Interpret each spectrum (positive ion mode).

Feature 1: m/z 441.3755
123.119=9%, 135.116=6% C10H15+, 175.148=6% C13H19+, 191.181=20%, 221.153=40% C14H21O2+, 222.157=8%, 423.361=27% C30H47O+ (loss of H2O), 424.365=7%, 439.284=7%, 441.370=100% C30H49O2+ (precursor)
ID: C30H49O2+; most likely C30H48O2 as [M+H]+. No structure assigned. (p = 0.80). Elutes at 808 s.

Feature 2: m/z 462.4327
123.117=23% C9H15+, 137.134=26% C10H17+, 149.134=22% C11H17+, 163.147=23% C12H19+, 177.162=28% C13H21+, 191.178=56% C14H23+, 409.381=100% C30H49+ (loss of 2 H2O + NH3), 410.387=27%, 425.375=27%, 427.392=40% C30H51O+ (loss of H2O + NH3)
ID: C30H56NO2+; most likely C30H52O2 as [M+NH4]+. No structure assigned. This scan alone may not settle the call. (p = 0.83). Elutes at 825 s.

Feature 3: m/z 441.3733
95.086=4% C7H11+, 135.115=5% C10H15+, 175.146=8% C13H19+, 191.178=5% C14H23+, 221.154=45% C14H21O2+, 222.156=8%, 423.363=13% C30H47O+ (loss of H2O), 424.363=5%, 425.373=4%, 441.372=100% C30H49O2+ (precursor)
ID: C30H49O2+; most likely C30H48O2 as [M+H]+. No structure assigned. (p = 0.85). Elutes at 806 s.

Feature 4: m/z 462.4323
109.101=23% C8H13+, 135.116=23% C10H15+, 137.133=30% C10H17+, 149.133=31% C11H17+, 163.148=26% C12H19+, 177.164=24% C13H21+, 191.181=56% C14H23+, 409.382=100% C30H49+ (loss of 2 H2O + NH3), 410.387=35%, 427.392=52% C30H51O+ (loss of H2O + NH3)
ID: C30H56NO2+; most likely C30H52O2 as [M+NH4]+. No structure assigned. This scan alone may not settle the call. (p = 0.85). Elutes at 822 s.

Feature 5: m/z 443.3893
95.086=54% C7H11+, 109.100=48% C8H13+, 123.121=30%, 137.132=44% C10H17+, 149.132=37% C11H17+, 163.150=35% C12H19+, 191.144=45% C13H19O+, 193.161=44% C13H21O+, 425.378=94% C30H49O+ (loss of H2O), 443.389=100% C30H51O2+ (precursor)
ID: The ion is C30H51O2+. This scan alone may not settle the call. (p = 0.98). Elutes at 842 s.

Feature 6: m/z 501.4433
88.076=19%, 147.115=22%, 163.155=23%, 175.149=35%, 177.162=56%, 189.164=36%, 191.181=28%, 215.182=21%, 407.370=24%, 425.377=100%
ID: By mass alone: 163.155 C6H19N4O+, 88.076 C4H10NO+. Candidate ion formulas, none certain: C32H57N2O2+, score 0.17. Elutes at 865 s.

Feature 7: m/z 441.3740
121.101=11% C9H13+, 163.147=9% C12H19+, 191.179=20% C14H23+, 221.154=26% C14H21O2+, 289.173=8%, 290.180=9%, 423.358=35% C30H47O+ (loss of H2O), 424.370=12%, 439.283=28%, 441.370=100% C30H49O2+ (precursor)
ID: C30H49O2+; most likely C30H48O2 as [M+H]+. No structure assigned. (p = 0.79). Elutes at 809 s.

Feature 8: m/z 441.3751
109.103=12% C8H13+, 123.116=11% C9H15+, 149.132=12% C11H17+, 161.131=12% C12H17+, 179.143=11% C12H19O+, 191.144=14% C13H19O+, 191.181=12% C14H23+, 423.363=36% C30H47O+ (loss of H2O), 424.363=13%, 441.371=100% C30H49O2+ (precursor)
ID: C30H49O2+; most likely C30H48O2 as [M+H]+. No structure assigned. (p = 0.83). Elutes at 795 s.

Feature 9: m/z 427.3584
123.117=9% C9H15+, 221.154=53% C14H21O2+, 222.157=11%, 247.205=12% C17H27O+ (loss of C12H20O), 259.207=9% C18H27O+ (loss of C11H20O), 407.365=8%, 409.344=20% C29H45O+ (loss of H2O), 410.347=9%, 425.375=18%, 427.356=100% C29H47O2+ (precursor)
ID: C29H47O2+; most likely C29H46O2 as [M+H]+. No structure assigned. (p = 0.82). Elutes at 764 s.

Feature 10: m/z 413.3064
109.101=100% C8H13+, 110.105=8%, 149.133=7% C11H17+, 219.174=88% C15H23O+ (loss of C12H18O2), 220.177=19%
ID: Best ion formula, uncertain: C27H41O3+. (p = 0.85). Elutes at 814 s.
Chance of each structure for C27H40O3 [M+H]+: 0.08 CCCCC=CC(C)=CC=CC(=O)OC1CCC2CC(=O)C(=C(C)C)CC2(C)C1C (in silico); 0.06 CC=CCCC=CCCC=CC(=O)OC(=O)C=C(C)CCC=C(C)CCC=C(C)C; 0.86 something else

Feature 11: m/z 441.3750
95.087=4%, 121.099=5%, 137.131=4% C10H17+, 163.145=6%, 191.179=5% C14H23+, 381.298=4%, 411.361=6% C29H47O+ (loss of CH2O), 423.365=10% C30H47O+ (loss of H2O), 427.395=6%, 441.372=100% C30H49O2+ (precursor)
ID: The ion is C30H49O2+. This scan alone may not settle the call. (p = 0.91). Elutes at 777 s.
Chance of each structure for C30H48O2 [M+H]+: 0.12 Canophyllal, CC1C(=O)CCC2C1(C)CCC1C2(C)CCC2(C)C3CC(C)(C)CCC3(C=O)CCC12C; 0.05 Soyaspongenol C, CC1(C)C=CC2(C)CCC3(C)C(=CCC4C5(C)CCC(O)C(C)(CO)C5CCC43C)C2C1; 0.83 something else

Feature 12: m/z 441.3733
109.101=3% C8H13+, 149.133=3% C11H17+, 163.149=3% C12H19+, 189.162=3% C14H21+, 191.180=6% C14H23+, 201.166=3% C15H21+, 235.170=26% C15H23O2+, 236.172=10%, 423.359=6% C30H47O+ (loss of H2O), 441.371=100% C30H49O2+ (precursor)
ID: C30H49O2+; most likely C30H48O2 as [M+H]+. No structure assigned. (p = 0.83). Elutes at 816 s.
Chance of each structure for C30H48O2 [M+H]+: 0.07 11-oxo-beta-amyrin, CC1(C)CCC2(C)CCC3(C)C(=CC(=O)C4C5(C)CCC(O)C(C)(C)C5CCC43C)C2C1; 0.06 11-oxo-alpha-amyrin, CC1CCC2(C)CCC3(C)C(=CC(=O)C4C5(C)CCC(O)C(C)(C)C5CCC43C)C2C1C; 0.03 Roburic acid, C=C(C)C1CCC2(C)C(CC=C3C4C(C)C(C)CCC4(C)CCC32C)C1(C)CCC(=O)O; 0.84 something else

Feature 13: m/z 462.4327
109.102=32% C8H13+, 135.116=30% C10H15+, 137.132=29% C10H17+, 149.132=29% C11H17+, 163.147=26% C12H19+, 177.163=22% C13H21+, 191.178=61% C14H23+, 409.383=100% C30H49+ (loss of 2 H2O + NH3), 410.385=32%, 427.391=46% C30H51O+ (loss of H2O + NH3)
ID: C30H56NO2+; most likely C30H52O2 as [M+NH4]+. No structure assigned. This scan alone may not settle the call. (p = 0.84). Elutes at 824 s.

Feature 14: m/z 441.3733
123.119=3%, 135.119=4%, 175.149=7% C13H19+, 217.194=4% C16H25+, 221.154=30% C14H21O2+, 221.178=4%, 222.155=4%, 381.294=4%, 423.363=9% C30H47O+ (loss of H2O), 441.371=100% C30H49O2+ (precursor)
ID: C30H49O2+; most likely C30H48O2 as [M+H]+. No structure assigned. (p = 0.84). Elutes at 805 s.

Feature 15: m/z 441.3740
95.087=11%, 147.116=10% C11H15+, 161.132=11% C12H17+, 175.147=11% C13H19+, 191.179=14% C14H23+, 381.294=11%, 413.375=10% C29H49O+ (loss of CO), 423.362=37% C30H47O+ (loss of H2O), 424.361=14%, 441.373=100% C30H49O2+ (precursor)
ID: C30H49O2+; most likely C30H48O2 as [M+H]+. No structure assigned. (p = 0.83). Elutes at 793 s.
Chance of each structure for C30H48O2 [M+H]+: 0.07 Canophyllal, CC1C(=O)CCC2C1(C)CCC1C2(C)CCC2(C)C3CC(C)(C)CCC3(C=O)CCC12C; 0.05 CC1CCC(=O)C2C3(C)CCC4(C)C5CC(C)(C)CCC5(C)CCC4(C)C3CCC12C=O; 0.88 something else

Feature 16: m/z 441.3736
81.071=3% C6H9+, 109.102=3% C8H13+, 161.131=3% C12H17+, 177.164=3% C13H21+, 189.162=3% C14H21+, 191.182=5%, 235.168=30% C15H23O2+, 236.176=5%, 423.366=6% C30H47O+ (loss of H2O), 441.372=100% C30H49O2+ (precursor)
ID: C30H49O2+; most likely C30H48O2 as [M+H]+. No structure assigned. (p = 0.78). Elutes at 817 s.
Chance of each structure for C30H48O2 [M+H]+: 0.21 11-oxo-alpha-amyrin, CC1CCC2(C)CCC3(C)C(=CC(=O)C4C5(C)CCC(O)C(C)(C)C5CCC43C)C2C1C; 0.04 Roburic acid, C=C(C)C1CCC2(C)C(CC=C3C4C(C)C(C)CCC4(C)CCC32C)C1(C)CCC(=O)O; 0.75 something else

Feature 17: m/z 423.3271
81.071=22% C6H9+, 109.101=18% C8H13+, 137.132=15% C10H17+, 149.131=33% C11H17+, 165.091=100% C10H13O2+, 191.108=14% C12H15O2+, 191.180=15% C14H23+, 205.122=20% C13H17O2+, 231.139=21% C15H19O2+ (loss of C14H24), 423.327=61% C29H43O2+ (precursor)
ID: The ion is C29H43O2+. Likely class: Prenol lipids. This scan alone may not settle the call. (p = 0.95). Elutes at 845 s.
Chance of each structure: 0.20 Vatiquinone, CC(C)=CCCC(C)=CCCC(C)=CCCC(C)(O)CCC1=C(C)C(=O)C(C)=C(C)C1=O as [M+H-H2O]+; 0.13 CC(C)=CCCC(C)=CC=CC(C)=CCCC1(C)CCc2c(C)c(O)c(C)c(C)c2O1 as [M+H]+; 0.67 something else

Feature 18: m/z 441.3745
123.118=4% C9H15+, 135.117=7% C10H15+, 175.146=7% C13H19+, 191.178=7% C14H23+, 221.153=37% C14H21O2+, 222.157=7%, 381.295=3%, 423.360=13% C30H47O+ (loss of H2O), 424.364=6%, 441.373=100% C30H49O2+ (precursor)
ID: C30H49O2+; most likely C30H48O2 as [M+H]+. No structure assigned. (p = 0.80). Elutes at 807 s.

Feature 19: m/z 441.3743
109.102=1% C8H13+, 191.177=2% C14H23+, 219.172=2% C15H23O+, 247.211=1%, 381.295=2%, 411.363=5% C29H47O+ (loss of CH2O), 412.367=1%, 423.357=2% C30H47O+ (loss of H2O), 439.352=2%, 441.372=100% C30H49O2+ (precursor)
ID: Best ion formula, uncertain: C30H49O2+. (p = 0.82). Elutes at 779 s.

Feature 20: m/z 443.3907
85.066=22% C5H9O+, 95.085=29% C7H11+, 109.102=21% C8H13+, 123.117=22% C9H15+, 137.134=36% C10H17+, 175.147=29% C13H19+, 247.206=21% C17H27O+ (loss of C13H24O), 425.378=100% C30H49O+ (loss of H2O), 441.369=25%, 443.388=70% C30H51O2+ (precursor)
ID: The ion is C30H51O2+. This scan alone may not settle the call. (p = 0.98). Elutes at 839 s.

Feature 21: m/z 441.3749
149.132=3% C11H17+, 175.146=5% C13H19+, 191.178=9% C14H23+, 203.178=4% C15H23+, 221.155=36% C14H21O2+, 222.158=5%, 423.363=14% C30H47O+ (loss of H2O), 424.359=5%, 425.372=4%, 441.371=100% C30H49O2+ (precursor)
ID: C30H49O2+; most likely C30H48O2 as [M+H]+. No structure assigned. (p = 0.79). Elutes at 807 s.

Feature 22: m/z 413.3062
109.101=100% C8H13+, 110.105=12%, 135.116=4%, 149.131=7% C11H17+, 193.085=3%, 219.175=97% C15H23O+ (loss of C12H18O2), 220.177=18%, 411.287=4%, 413.302=4% C27H41O3+ (precursor)
ID: Best ion formula, uncertain: C27H41O3+. (p = 0.85). Elutes at 812 s.
Chance of each structure for C27H40O3 [M+H]+: 0.08 CCCCC=CC(C)=CC=CC(=O)OC1CCC2CC(=O)C(=C(C)C)CC2(C)C1C (in silico); 0.06 CC=CCCC=CCCC=CC(=O)OC(=O)C=C(C)CCC=C(C)CCC=C(C)C; 0.86 something else

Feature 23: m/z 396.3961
124.041=4%, 125.095=4% C8H13O+, 156.139=3%, 303.305=6% C22H39+ (loss of C2H11N3O), 321.312=18% C22H41O+ (loss of C2H9N3), 338.340=100% C22H44NO+ (loss of C2H6N2), 339.346=14%
ID: Best ion formula, uncertain: C24H50N3O+. Another ion of the same compound would help confirm this. (p = 0.73). Elutes at 856 s.

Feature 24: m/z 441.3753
135.118=5% C10H15+, 175.148=6% C13H19+, 191.178=5% C14H23+, 221.154=25% C14H21O2+, 222.156=5%, 295.171=4%, 423.363=14% C30H47O+ (loss of H2O), 424.359=4%, 425.379=6%, 441.371=100% C30H49O2+ (precursor)
ID: C30H49O2+; most likely C30H48O2 as [M+H]+. No structure assigned. (p = 0.85). Elutes at 805 s.

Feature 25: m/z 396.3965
95.085=3%, 97.101=3%, 303.304=6% C22H39+ (loss of C2H11N3O), 321.315=16% C22H41O+ (loss of C2H9N3), 338.341=100% C22H44NO+ (loss of C2H6N2), 339.344=14%
ID: Best ion formula, uncertain: C24H50N3O+. Another ion of the same compound would help confirm this. (p = 0.70). Elutes at 852 s.

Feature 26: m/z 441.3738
95.087=17% C7H11+, 121.100=23% C9H13+, 149.134=18%, 163.149=16% C12H19+, 191.179=37% C14H23+, 217.193=14% C16H25+, 423.360=59% C30H47O+ (loss of H2O), 424.369=17%, 439.318=34%, 441.369=100% C30H49O2+ (precursor)
ID: The ion is C30H49O2+. This scan alone may not settle the call. (p = 0.98). Elutes at 832 s.

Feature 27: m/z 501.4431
109.100=47% C8H13+, 135.118=43% C10H15+, 149.133=32% C11H17+, 165.088=32%, 203.181=31% C15H23+, 407.352=31%, 423.328=100%, 423.370=32% C29H47N2+ (loss of C3H10O2), 424.322=31%, 425.374=98% C30H49O+ (loss of C2H8N2O)
ID: Best ion formula, uncertain: C32H57N2O2+. Another ion of the same compound would help confirm this. (p = 0.69). Elutes at 860 s.

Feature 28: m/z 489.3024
107.049=24% C7H7O+, 177.127=100% C12H17O+, 178.130=12%, 489.301=13% C32H41O4+ (precursor)
ID: Best ion formula, uncertain: C32H41O4+. Another ion of the same compound would help confirm this. (p = 0.75). Elutes at 759 s.

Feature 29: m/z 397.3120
95.087=8%, 105.070=6% C8H9+, 107.050=26% C7H7O+, 109.101=10% C8H13+, 121.102=5% C9H13+, 147.116=14% C11H15+, 177.128=21% C12H17O+, 203.179=100% C15H23+ (loss of C12H18O2), 204.182=15%, 397.308=20% C27H41O2+ (precursor)
ID: [M+H]+ of C27H40O2; a weak lead is delta-Tocotrienol, CC(C)=CCCC(C)=CCCC(C)=CCCC1(C)CCc2cc(O)cc(C)c2O1 or something close to it. This scan alone may not settle the call. (p = 0.65). Elutes at 829 s.
Chance of each structure for C27H40O2 [M+H]+: 0.16 delta-Tocotrienol, CC(C)=CCCC(C)=CCCC(C)=CCCC1(C)CCc2cc(O)cc(C)c2O1; 0.84 something else

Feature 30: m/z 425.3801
81.071=32% C6H9+, 109.101=32% C8H13+, 123.115=24% C9H15+, 137.132=26% C10H17+, 149.132=25% C11H17+, 165.091=81%, 203.180=26% C15H23+, 407.367=24% C30H47+ (loss of H2O), 423.324=29%, 425.376=100% C30H49O+ (precursor)
ID: Best ion formula, uncertain: C30H49O+. (p = 0.79). Elutes at 859 s.

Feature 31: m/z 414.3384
137.060=100% C8H9O2+, 137.132=20% C10H17+, 149.134=17%, 163.150=21% C12H19+, 177.091=81% C11H13O2+, 191.107=31% C12H15O2+, 191.179=34% C14H23+, 205.123=22% C13H17O2+, 205.194=17% C15H25+, 397.308=39% C27H41O2+ (loss of NH3)
ID: [M+NH4]+ of C27H40O2; a weak lead is delta-Tocotrienol, CC(C)=CCCC(C)=CCCC(C)=CCCC1(C)CCc2cc(O)cc(C)c2O1 or something close to it. Likely class: Prenol lipids. (p = 0.69). Elutes at 849 s.
Chance of each structure for C27H40O2 [M+NH4]+: 0.13 delta-Tocotrienol, CC(C)=CCCC(C)=CCCC(C)=CCCC1(C)CCc2cc(O)cc(C)c2O1; 0.05 CC(C)=CCCC(C)=CCCC(C)=CCCC1(C)CCc2cc(O)c(C)cc2O1; 0.04 CC(C)=CCCC(C)=CCCC(C)=CCCC1(C)CCc2c(ccc(O)c2C)O1; 0.03 CC(C)=CCCC(C)=CCCC(C)=CCCC1(C)CCc2c(C)ccc(O)c2O1; 0.75 something else

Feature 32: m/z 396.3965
83.087=4% C6H11+, 97.100=3%, 137.060=4%, 149.131=4%, 240.232=4%, 303.305=8% C22H39+ (loss of C2H11N3O), 321.314=18% C22H41O+ (loss of C2H9N3), 338.342=100% C22H44NO+ (loss of C2H6N2), 338.391=5%, 339.347=15%
ID: Best ion formula, uncertain: C24H50N3O+. Another ion of the same compound would help confirm this. (p = 0.58). Elutes at 851 s.

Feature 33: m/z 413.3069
95.085=4%, 109.101=100% C8H13+, 110.104=6%, 149.132=8% C11H17+, 151.114=4%, 153.053=11% C8H9O3+, 193.084=4% C11H13O3+, 219.174=81% C15H23O+ (loss of C12H18O2), 220.178=13%, 411.293=8%
ID: Best ion formula, uncertain: C27H41O3+. (p = 0.85). Elutes at 811 s.
Chance of each structure for C27H40O3 [M+H]+: 0.08 CCCCC=CC(C)=CC=CC(=O)OC1CCC2CC(=O)C(=C(C)C)CC2(C)C1C (in silico); 0.06 CC=CCCC=CCCC=CC(=O)OC(=O)C=C(C)CCC=C(C)CCC=C(C)C; 0.86 something else

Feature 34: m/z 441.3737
109.100=6% C8H13+, 135.118=6% C10H15+, 163.150=5%, 175.148=5% C13H19+, 205.194=4% C15H25+, 221.153=12% C14H21O2+, 295.170=5%, 423.361=13% C30H47O+ (loss of H2O), 425.379=5%, 441.372=100% C30H49O2+ (precursor)
ID: C30H49O2+; most likely C30H48O2 as [M+H]+. No structure assigned. (p = 0.84). Elutes at 804 s.

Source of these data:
MS platform: Maxis II q-TOF
Preparation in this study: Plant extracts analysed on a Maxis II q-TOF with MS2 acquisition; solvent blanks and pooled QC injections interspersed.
Sample: run type: pooled QC
Data set: Various plant parts
Tags: Euphorbia, LC-MS
